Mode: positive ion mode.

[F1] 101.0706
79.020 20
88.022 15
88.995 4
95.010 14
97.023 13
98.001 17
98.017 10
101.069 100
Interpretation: Best ion formula, uncertain: C4H9N2O+. A better scan would help confirm this. Elutes at 475 s.

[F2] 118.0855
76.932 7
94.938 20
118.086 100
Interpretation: Best ion formula, uncertain: C5H12NO2+. Elutes at 476 s.

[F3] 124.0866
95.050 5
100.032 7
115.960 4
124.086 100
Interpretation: Likely formula C6H9N3 ([M+H]+, ion C6H10N3+). Elutes at 481 s.

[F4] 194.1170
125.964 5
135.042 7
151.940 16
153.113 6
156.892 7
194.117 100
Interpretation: Likely formula C11H15NO2 ([M+H]+, ion C11H16NO2+). Elutes at 499 s.

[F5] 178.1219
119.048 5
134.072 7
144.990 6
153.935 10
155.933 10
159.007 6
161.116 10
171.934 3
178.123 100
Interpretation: Best ion formula, uncertain: C11H16NO+. Elutes at 503 s.

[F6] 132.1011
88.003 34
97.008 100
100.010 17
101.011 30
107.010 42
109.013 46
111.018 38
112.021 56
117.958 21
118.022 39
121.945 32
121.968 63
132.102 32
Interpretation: Best ion formula, uncertain: C6H14NO2+. A better scan would help confirm this. Some main peaks are unassigned, so the spectrum may be mixed. Elutes at 508 s.

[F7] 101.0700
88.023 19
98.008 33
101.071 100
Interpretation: Ion formula C4H9N2O+; adduct and structure open. A better scan would help confirm this. Elutes at 510 s.

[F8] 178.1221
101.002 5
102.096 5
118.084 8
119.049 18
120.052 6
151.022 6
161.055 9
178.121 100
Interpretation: Best ion formula, uncertain: C11H16NO+. Elutes at 532 s.

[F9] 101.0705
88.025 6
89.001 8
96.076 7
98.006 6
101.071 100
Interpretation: Best ion formula, uncertain: C4H9N2O+. Elutes at 539 s.

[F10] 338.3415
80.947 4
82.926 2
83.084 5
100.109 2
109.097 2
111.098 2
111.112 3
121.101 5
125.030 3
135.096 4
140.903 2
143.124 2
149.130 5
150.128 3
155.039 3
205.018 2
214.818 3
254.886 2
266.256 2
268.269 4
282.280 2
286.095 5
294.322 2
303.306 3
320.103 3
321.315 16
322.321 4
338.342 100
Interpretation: Best ion formula, uncertain: C22H44NO+. Elutes at 561 s.

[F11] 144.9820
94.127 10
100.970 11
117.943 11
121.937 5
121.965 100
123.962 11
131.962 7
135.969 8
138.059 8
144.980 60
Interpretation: Likely inorganic or metal-containing ion. Elutes at 564 s.

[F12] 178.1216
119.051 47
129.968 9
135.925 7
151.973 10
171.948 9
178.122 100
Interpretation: Ion formula C11H16NO+; adduct and structure open. A better scan would help confirm this. Elutes at 566 s.

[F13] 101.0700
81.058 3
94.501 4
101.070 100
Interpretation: Best ion formula, uncertain: C4H9N2O+. A better scan would help confirm this. Elutes at 572 s.

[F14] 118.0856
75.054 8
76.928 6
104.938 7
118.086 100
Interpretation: Best ion formula, uncertain: C5H12NO2+. A better scan would help confirm this. Elutes at 573 s.

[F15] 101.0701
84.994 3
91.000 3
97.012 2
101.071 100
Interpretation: Best ion formula, uncertain: C4H9N2O+. Elutes at 596 s.

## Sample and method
Mass spectrometer: maXis
Sample: run type: pooled QC
Title: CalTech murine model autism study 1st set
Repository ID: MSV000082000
